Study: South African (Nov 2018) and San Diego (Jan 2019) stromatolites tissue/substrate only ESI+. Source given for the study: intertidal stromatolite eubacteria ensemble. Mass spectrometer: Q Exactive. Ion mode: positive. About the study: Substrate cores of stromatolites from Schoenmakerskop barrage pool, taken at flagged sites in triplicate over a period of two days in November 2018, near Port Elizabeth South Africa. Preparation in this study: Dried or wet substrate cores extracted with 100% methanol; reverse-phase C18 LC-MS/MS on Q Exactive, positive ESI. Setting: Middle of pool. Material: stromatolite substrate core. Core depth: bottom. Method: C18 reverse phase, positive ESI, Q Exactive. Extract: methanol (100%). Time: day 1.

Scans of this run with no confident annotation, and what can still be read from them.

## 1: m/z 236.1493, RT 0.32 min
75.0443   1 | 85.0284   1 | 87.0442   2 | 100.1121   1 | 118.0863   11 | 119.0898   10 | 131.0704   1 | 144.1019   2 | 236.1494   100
Tentative composition C10H22NO5+. Estimated probability 0.51.
Peak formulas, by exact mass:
  75.0443 C3H7O2+
  85.0284 C4H5O2+
  87.0442 C4H7O2+
  100.1121 C6H14N+
  118.0863 C5H12NO2+
  131.0704 C6H11O3+
  144.1019 C7H14NO2+
  236.1494 precursor

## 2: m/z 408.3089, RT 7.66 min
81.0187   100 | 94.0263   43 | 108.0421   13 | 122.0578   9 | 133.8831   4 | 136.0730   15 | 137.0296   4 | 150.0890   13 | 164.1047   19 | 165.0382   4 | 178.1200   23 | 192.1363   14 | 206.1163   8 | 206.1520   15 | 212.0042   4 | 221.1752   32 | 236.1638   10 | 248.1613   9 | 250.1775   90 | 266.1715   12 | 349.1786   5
Tentative composition C24H42NO4+. This scan alone may not settle the call. Estimated probability 0.72.
Peak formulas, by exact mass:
  81.0187 CH5O4+
  221.1752 C11H25O4+
  236.1638 C14H22NO2+

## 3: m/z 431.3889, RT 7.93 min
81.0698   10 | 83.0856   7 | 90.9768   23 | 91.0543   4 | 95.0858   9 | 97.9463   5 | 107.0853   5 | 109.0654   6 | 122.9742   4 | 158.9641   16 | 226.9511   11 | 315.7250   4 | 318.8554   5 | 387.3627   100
Tentative composition C29H51O2+. Estimated probability 0.54.
Peak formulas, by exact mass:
  81.0698 C6H9+
  83.0856 C6H11+
  91.0543 C7H7+
  95.0858 C7H11+
  107.0853 C8H11+
  109.0654 C7H9O+
  387.3627 C27H47O+

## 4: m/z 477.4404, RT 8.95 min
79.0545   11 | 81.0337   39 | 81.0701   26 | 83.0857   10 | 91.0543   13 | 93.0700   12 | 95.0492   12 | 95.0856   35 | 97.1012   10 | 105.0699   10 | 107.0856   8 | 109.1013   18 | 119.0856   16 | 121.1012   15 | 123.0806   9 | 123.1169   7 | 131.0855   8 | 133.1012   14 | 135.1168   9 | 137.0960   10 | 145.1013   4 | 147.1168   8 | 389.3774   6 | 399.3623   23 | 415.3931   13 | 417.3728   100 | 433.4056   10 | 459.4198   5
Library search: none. Formula candidates: C30H57N2O2+ 0.47. By mass alone: 147.1168 C11H15+, 135.1168 C10H15+, 133.1012 C10H13+, 131.0855 C10H11+, 123.1169 C9H15+, 123.0806 C8H11O+, 121.1012 C9H13+, 119.0856 C9H11+, 109.1013 C8H13+, 107.0856 C8H11+, 105.0699 C8H9+, 97.1012 C7H13+, 95.0856 C7H11+, 95.0492 C6H7O+, 93.0700 C7H9+, 91.0543 C7H7+, 83.0857 C6H11+, 81.0701 C6H9+, 81.0337 C5H5O+, 79.0545 C6H7+.

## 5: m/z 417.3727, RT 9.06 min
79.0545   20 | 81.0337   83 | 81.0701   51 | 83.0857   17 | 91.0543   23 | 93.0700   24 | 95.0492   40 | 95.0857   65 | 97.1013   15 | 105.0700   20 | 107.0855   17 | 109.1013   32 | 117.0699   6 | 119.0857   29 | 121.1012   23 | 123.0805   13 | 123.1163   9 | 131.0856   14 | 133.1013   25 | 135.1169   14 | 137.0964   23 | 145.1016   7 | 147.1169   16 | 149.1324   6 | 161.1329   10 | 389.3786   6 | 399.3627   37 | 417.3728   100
Tentative composition C28H49O2+. Estimated probability 0.51.
Peak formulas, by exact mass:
  79.0545 C6H7+
  81.0337 C5H5O+
  81.0701 C6H9+
  83.0857 C6H11+
  91.0543 C7H7+
  93.0700 C7H9+
  95.0492 C6H7O+
  95.0857 C7H11+
  97.1013 C7H13+
  105.0700 C8H9+
  107.0855 C8H11+
  109.1013 C8H13+
  117.0699 C9H9+
  119.0857 C9H11+
  121.1012 C9H13+
  123.0805 C8H11O+
  123.1163 C9H15+
  131.0856 C10H11+
  133.1013 C10H13+
  135.1169 C10H15+
  137.0964 C9H13O+
  145.1016 C11H13+
  147.1169 C11H15+
  149.1324 C11H17+
  161.1329 C12H17+
  389.3786 C27H49O+
  399.3627 C28H47O+
  417.3728 precursor

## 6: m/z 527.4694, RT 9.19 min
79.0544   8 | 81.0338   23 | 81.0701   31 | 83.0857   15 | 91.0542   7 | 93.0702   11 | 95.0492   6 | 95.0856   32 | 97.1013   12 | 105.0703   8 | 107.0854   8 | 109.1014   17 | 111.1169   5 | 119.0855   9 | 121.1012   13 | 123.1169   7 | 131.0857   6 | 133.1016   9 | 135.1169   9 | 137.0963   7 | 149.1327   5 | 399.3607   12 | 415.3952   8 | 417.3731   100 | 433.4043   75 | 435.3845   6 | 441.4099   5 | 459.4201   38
Tentative composition C32H63O5+. This scan alone may not settle the call. Estimated probability 0.72.
Peak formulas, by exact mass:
  79.0544 C6H7+
  81.0338 C5H5O+
  81.0701 C6H9+
  83.0857 C6H11+
  91.0542 C7H7+
  93.0702 C7H9+
  95.0492 C6H7O+
  95.0856 C7H11+
  97.1013 C7H13+
  105.0703 C8H9+
  107.0854 C8H11+
  109.1014 C8H13+
  111.1169 C8H15+
  119.0855 C9H11+
  121.1012 C9H13+
  123.1169 C9H15+
  131.0857 C10H11+
  133.1016 C10H13+
  135.1169 C10H15+
  137.0963 C9H13O+
  149.1327 C11H17+
  415.3952 C29H51O+
  433.4043 C29H53O2+
  441.4099 C31H53O+
  459.4201 C31H55O2+

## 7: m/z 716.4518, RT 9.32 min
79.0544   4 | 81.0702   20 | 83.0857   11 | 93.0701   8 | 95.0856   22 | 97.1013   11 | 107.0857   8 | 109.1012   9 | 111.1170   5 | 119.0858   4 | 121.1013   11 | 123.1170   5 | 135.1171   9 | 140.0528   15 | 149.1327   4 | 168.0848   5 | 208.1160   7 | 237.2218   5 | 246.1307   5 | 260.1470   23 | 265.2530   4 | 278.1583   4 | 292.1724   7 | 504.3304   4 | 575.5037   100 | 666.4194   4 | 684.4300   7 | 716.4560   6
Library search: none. No formula scored well. By mass alone: 135.1171 C10H15+, 123.1170 C9H15+, 121.1013 C9H13+, 109.1012 C8H13+, 107.0857 C8H11+, 97.1013 C7H13+, 95.0856 C7H11+, 93.0701 C7H9+, 83.0857 C6H11+, 81.0702 C6H9+.

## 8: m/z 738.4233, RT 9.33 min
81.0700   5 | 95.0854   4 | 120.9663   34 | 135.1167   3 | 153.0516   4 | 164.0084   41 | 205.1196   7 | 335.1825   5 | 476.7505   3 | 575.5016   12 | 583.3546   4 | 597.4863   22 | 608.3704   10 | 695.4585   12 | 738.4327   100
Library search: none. No formula scored well. By mass alone: 135.1167 C10H15+, 95.0854 C7H11+, 81.0700 C6H9+.

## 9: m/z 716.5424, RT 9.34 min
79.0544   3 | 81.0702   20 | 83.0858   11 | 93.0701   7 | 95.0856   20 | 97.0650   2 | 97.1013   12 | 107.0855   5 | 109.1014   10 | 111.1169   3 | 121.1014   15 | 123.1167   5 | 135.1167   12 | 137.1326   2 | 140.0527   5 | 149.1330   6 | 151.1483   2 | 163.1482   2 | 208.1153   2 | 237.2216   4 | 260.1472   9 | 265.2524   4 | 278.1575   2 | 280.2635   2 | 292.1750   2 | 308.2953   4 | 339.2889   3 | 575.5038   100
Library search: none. No formula scored well. By mass alone: 149.1330 C11H17+, 135.1167 C10H15+, 123.1167 C9H15+, 121.1014 C9H13+, 109.1014 C8H13+, 107.0855 C8H11+, 97.1013 C7H13+, 95.0856 C7H11+, 93.0701 C7H9+, 83.0858 C6H11+, 81.0702 C6H9+.

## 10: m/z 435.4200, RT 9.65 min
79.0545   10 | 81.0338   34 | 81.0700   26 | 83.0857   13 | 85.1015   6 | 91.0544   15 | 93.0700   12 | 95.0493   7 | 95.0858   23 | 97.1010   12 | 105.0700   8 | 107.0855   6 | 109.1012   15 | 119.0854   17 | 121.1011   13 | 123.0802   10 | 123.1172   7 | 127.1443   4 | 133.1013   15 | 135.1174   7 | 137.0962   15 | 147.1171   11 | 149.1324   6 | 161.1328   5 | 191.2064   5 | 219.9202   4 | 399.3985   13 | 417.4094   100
Tentative composition C29H55O2+. Estimated probability 0.89.
Peak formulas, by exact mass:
  79.0545 C6H7+
  81.0338 C5H5O+
  81.0700 C6H9+
  83.0857 C6H11+
  85.1015 C6H13+
  91.0544 C7H7+
  93.0700 C7H9+
  95.0493 C6H7O+
  95.0858 C7H11+
  97.1010 C7H13+
  105.0700 C8H9+
  107.0855 C8H11+
  109.1012 C8H13+
  119.0854 C9H11+
  121.1011 C9H13+
  123.0802 C8H11O+
  123.1172 C9H15+
  133.1013 C10H13+
  135.1174 C10H15+
  137.0962 C9H13O+
  147.1171 C11H15+
  149.1324 C11H17+
  161.1328 C12H17+
  399.3985 C29H51+
  417.4094 C29H53O+

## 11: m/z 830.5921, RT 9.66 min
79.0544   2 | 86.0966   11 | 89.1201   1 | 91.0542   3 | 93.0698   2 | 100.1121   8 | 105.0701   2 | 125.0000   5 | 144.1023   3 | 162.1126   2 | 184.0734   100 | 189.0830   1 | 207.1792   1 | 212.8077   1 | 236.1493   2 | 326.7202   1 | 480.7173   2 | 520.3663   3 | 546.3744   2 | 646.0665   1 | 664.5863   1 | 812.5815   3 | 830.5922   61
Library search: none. No formula scored well. By mass alone: 100.1121 C6H14N+, 86.0966 C5H12N+.

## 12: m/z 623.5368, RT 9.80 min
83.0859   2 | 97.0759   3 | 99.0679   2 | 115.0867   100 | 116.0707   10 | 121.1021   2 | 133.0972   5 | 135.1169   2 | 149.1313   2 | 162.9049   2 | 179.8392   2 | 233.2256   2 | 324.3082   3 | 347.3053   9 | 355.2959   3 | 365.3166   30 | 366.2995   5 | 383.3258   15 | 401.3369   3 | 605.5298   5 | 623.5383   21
Likely formula C37H70N2O5 ([M+H]+, ion C37H71N2O5+). Likely class: Carboxylic acids and derivatives. Estimated probability 0.97.
Possible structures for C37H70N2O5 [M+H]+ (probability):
  CCCCCC=CCCCCCCCC(=O)OC(CCCCCCCC)CCCCCCCC(=O)NC(CCCN)C(=O)O 18%
  CC(C)CCCCCCCC=CCCC(=O)OC(CCCCCCCCCCCC(C)C)CC(=O)NC(CCCN)C(=O)O (in silico) 6%
  something else 76%
Peak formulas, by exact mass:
  115.0867 C5H11N2O+
  116.0707 C5H10NO2+
  133.0972 C5H13N2O2+
  347.3053 C22H39N2O+
  365.3166 C22H41N2O2+
  366.2995 C22H40NO3+
  383.3258 C22H43N2O3+
  623.5383 precursor

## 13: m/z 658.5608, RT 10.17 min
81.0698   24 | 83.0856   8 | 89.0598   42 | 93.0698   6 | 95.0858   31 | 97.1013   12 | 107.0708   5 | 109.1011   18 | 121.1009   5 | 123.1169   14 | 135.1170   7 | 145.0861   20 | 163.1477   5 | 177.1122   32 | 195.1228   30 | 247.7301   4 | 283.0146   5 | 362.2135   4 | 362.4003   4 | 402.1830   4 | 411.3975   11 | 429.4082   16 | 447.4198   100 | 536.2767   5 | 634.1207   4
Likely formula C38H72O7 ([M+NH4]+, ion C38H76NO7+). Estimated probability 0.73.
Peak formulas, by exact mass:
  81.0698 C6H9+
  83.0856 C6H11+
  93.0698 C7H9+
  95.0858 C7H11+
  97.1013 C7H13+
  107.0708 C4H11O3+
  109.1011 C8H13+
  121.1009 C9H13+
  123.1169 C9H15+
  135.1170 C10H15+
  145.0861 C7H13O3+
  163.1477 C12H19+
  195.1228 C8H19O5+

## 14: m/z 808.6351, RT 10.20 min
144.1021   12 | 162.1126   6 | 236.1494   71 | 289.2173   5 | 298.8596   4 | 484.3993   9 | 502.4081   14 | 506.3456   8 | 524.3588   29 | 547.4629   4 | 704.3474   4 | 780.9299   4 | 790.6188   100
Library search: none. No formula scored well. By mass alone: 162.1126 C7H16NO3+, 144.1021 C7H14NO2+.

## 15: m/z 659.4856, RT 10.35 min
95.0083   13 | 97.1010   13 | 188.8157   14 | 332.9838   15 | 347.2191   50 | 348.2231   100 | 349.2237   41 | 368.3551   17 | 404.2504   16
The ion is C38H68NaO7+. This ion alone may not settle the call. Much of the strong signal is not assigned to this ion.

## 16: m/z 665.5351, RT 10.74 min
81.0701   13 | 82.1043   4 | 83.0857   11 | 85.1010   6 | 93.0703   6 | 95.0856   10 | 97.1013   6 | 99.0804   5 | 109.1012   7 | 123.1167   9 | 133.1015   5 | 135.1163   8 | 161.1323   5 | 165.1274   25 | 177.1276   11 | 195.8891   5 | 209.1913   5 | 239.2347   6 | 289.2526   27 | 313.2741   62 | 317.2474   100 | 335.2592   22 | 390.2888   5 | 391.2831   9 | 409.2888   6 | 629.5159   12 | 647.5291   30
Tentative composition C40H73O7+. Estimated probability 0.66.
Peak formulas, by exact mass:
  81.0701 C6H9+
  83.0857 C6H11+
  85.1010 C6H13+
  93.0703 C7H9+
  95.0856 C7H11+
  97.1013 C7H13+
  99.0804 C6H11O+
  109.1012 C8H13+
  123.1167 C9H15+
  133.1015 C10H13+
  135.1163 C10H15+
  161.1323 C12H17+
  165.1274 C11H17O+
  177.1276 C12H17O+
  289.2526 C20H33O+
  313.2741 C19H37O3+
  317.2474 C21H33O2+
  335.2592 C21H35O3+
  391.2831 C24H39O4+
  629.5159 C40H69O5+

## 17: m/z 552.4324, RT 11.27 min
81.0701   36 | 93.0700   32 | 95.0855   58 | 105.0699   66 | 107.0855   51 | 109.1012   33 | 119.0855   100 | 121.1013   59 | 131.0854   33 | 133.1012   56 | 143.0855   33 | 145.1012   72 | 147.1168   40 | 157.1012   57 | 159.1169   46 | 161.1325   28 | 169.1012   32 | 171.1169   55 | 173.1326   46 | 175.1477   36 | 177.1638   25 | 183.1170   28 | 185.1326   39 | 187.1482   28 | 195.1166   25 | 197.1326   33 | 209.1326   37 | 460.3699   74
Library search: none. No formula scored well. By mass alone: 173.1326 C13H17+, 171.1169 C13H15+, 169.1012 C13H13+, 161.1325 C12H17+, 159.1169 C12H15+, 157.1012 C12H13+, 147.1168 C11H15+, 145.1012 C11H13+, 143.0855 C11H11+, 133.1012 C10H13+, 131.0854 C10H11+, 121.1013 C9H13+, 119.0855 C9H11+, 109.1012 C8H13+, 107.0855 C8H11+, 105.0699 C8H9+, 95.0855 C7H11+, 93.0700 C7H9+, 81.0701 C6H9+.

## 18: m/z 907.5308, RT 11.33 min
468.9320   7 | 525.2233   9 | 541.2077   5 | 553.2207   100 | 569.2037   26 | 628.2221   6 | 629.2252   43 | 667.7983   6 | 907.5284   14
Tentatively Pheophytin-b, C=Cc1c(C)c2cc3nc(c4c5[nH]c(cc6nc(cc1[nH]2)C(C=O)=C6CC)c(C)c5C(=O)C4C(=O)OC)C(CCC(=O)OCC=C(C)CCCC(C)CCCC(C)CCCC(C)C)C3C or a related isomer (C55H72N4O6, [M+Na]+). Likely class: Tetrapyrroles and derivatives. This ion alone may not settle the call. Estimated probability 0.53.
Peak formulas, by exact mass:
  525.2233 C31H34NaO6+
  569.2037 C34H30N2NaO5+
  907.5284 precursor

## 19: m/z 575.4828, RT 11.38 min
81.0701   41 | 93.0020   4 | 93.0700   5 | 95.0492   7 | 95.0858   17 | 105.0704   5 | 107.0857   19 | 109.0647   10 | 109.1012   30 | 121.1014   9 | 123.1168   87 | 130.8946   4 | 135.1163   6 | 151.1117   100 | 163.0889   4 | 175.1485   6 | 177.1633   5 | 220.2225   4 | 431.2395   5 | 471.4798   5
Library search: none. Formula candidates: C40H63O2+ 0.76. Assuming C40H63O2+: peaks explained: 177.1633 C13H21+, 175.1485 C13H19+, 151.1117 C10H15O+, 135.1163 C10H15+, 123.1168 C9H15+, 121.1014 C9H13+, 109.1012 C8H13+, 109.0647 C7H9O+, 107.0857 C8H11+, 105.0704 C8H9+, 95.0858 C7H11+, 95.0492 C6H7O+, 93.0700 C7H9+, 81.0701 C6H9+.

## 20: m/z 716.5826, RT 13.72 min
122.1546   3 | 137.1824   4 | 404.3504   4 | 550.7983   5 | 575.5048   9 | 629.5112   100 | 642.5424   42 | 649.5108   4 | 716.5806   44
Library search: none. Formula candidates: C44H78NO6+ 0.66. Assuming C44H78NO6+: assigned ions: 642.5424 C41H72NO4+, 629.5112 C40H69O5+, 575.5048 C37H67O4+.
